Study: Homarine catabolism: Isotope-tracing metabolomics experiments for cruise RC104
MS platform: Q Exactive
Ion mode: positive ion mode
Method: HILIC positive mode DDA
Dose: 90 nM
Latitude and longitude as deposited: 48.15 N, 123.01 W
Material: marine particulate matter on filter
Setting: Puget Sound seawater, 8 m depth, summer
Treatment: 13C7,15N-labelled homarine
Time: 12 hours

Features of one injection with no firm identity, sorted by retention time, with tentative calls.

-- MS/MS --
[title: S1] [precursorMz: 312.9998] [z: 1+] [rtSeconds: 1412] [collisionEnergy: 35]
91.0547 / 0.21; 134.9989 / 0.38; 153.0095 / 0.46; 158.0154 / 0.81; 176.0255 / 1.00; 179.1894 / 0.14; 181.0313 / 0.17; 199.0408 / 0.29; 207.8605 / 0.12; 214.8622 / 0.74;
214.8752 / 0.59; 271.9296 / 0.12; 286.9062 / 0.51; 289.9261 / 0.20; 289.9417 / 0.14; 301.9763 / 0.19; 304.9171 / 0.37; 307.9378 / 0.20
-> Likely inorganic or metal-containing ion. A better scan would help confirm this.

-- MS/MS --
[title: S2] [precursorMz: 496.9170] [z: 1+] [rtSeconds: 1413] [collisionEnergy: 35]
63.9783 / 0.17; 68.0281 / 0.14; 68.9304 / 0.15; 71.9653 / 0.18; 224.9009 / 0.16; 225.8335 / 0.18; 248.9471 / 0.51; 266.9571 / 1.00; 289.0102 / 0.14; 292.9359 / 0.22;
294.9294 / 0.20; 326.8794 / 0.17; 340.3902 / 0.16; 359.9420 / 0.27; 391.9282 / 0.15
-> Likely inorganic or metal-containing ion.

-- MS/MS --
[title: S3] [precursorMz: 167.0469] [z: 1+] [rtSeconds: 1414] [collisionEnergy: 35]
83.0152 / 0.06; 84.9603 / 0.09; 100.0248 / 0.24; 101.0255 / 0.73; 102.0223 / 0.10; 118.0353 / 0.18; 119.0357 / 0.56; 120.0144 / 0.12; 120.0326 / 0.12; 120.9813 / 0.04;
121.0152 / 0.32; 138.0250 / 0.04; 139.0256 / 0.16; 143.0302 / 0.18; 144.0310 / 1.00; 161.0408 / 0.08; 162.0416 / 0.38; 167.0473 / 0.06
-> Not annotated.

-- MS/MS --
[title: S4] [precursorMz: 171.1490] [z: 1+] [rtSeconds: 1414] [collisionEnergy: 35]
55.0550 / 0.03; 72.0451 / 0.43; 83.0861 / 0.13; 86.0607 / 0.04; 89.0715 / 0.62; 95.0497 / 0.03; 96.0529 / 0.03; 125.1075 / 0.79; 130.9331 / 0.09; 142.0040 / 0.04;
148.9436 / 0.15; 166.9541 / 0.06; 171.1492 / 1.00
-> Composition C9H19N2O+; not identified further. A better scan would help confirm this.
Assigned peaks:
- m/z 171.1492 C9H19N2O+ precursor
- m/z 125.1075 C7H13N2+ (C2H6O lost)
- m/z 89.0715 C3H9N2O+ (C6H10 lost)
- m/z 86.0607 C4H8NO+ (C5H11N lost)
- m/z 83.0861 C6H11+ (C3H8N2O lost)
- m/z 72.0451 C3H6NO+ (C6H13N lost)

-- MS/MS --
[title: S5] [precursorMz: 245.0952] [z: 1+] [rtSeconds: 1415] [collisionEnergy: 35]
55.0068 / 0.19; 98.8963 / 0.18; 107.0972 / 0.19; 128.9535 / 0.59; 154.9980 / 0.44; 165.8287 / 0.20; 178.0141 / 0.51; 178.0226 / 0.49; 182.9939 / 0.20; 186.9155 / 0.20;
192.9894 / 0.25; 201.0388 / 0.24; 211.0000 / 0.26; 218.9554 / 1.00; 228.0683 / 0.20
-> Composition C10H17N2O3S+; not identified further. Another ion of the same compound would help confirm this. Much of the strong signal is not assigned to this ion.

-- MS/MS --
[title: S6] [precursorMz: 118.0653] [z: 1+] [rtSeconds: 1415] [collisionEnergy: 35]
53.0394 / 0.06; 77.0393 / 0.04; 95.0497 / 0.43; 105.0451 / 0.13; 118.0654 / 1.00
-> Best ion formula, uncertain: C8H8N+.

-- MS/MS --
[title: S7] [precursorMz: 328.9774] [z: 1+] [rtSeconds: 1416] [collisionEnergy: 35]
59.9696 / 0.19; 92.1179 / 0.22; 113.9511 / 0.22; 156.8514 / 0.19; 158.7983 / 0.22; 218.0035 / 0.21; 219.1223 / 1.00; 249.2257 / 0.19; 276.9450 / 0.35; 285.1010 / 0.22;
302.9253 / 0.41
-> Likely inorganic or metal-containing ion. A better scan would help confirm this.

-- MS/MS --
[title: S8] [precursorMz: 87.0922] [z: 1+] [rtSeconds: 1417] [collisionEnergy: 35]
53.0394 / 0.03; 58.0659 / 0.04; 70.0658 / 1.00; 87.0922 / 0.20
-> C4H11N2+; most likely C4H10N2 as [M+H]+. No structure assigned.
Assigned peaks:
- m/z 87.0922 C4H11N2+ precursor
- m/z 70.0658 C4H8N+ (NH3 lost)
- m/z 58.0659 C3H8N+ (CH3N lost)

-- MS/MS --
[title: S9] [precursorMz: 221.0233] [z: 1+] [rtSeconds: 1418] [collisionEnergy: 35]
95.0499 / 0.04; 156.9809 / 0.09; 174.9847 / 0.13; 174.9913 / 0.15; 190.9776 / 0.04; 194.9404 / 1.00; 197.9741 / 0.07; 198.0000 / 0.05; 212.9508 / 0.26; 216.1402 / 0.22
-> Likely inorganic or metal-containing ion.

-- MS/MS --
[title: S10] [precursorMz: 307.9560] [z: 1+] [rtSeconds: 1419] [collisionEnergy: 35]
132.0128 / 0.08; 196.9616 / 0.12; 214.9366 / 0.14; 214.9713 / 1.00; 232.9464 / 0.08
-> Likely inorganic or metal-containing ion.

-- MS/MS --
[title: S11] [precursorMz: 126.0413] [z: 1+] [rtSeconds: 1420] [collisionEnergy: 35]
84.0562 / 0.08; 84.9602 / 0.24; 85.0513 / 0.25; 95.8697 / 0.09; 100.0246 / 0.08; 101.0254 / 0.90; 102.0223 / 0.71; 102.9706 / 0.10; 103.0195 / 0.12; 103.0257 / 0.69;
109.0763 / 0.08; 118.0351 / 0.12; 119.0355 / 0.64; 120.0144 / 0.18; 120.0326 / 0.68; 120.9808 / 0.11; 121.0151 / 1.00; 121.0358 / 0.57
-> No annotation.

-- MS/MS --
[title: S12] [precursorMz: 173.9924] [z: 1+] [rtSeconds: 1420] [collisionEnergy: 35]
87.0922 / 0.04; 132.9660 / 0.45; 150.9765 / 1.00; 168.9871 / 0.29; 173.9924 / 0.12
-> Likely inorganic or metal-containing ion.

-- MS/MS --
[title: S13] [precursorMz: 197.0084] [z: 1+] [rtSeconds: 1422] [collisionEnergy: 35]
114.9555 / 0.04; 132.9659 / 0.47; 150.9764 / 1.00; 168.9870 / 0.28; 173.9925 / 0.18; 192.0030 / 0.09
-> Likely inorganic or metal-containing ion.

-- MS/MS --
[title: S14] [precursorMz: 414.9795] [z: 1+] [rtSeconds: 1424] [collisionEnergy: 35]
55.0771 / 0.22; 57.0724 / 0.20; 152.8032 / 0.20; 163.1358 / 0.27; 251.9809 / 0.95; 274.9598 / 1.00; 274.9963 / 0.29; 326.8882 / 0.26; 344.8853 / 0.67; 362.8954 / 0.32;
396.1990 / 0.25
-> Likely inorganic or metal-containing ion.

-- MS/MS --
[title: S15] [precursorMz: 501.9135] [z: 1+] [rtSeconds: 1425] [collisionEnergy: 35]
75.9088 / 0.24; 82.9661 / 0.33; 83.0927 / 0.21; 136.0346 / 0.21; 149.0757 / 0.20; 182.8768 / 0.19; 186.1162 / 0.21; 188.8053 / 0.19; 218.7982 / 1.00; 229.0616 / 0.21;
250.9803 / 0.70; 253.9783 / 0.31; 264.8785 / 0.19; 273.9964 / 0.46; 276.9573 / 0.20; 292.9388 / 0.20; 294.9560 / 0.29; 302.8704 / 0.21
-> Likely inorganic or metal-containing ion.
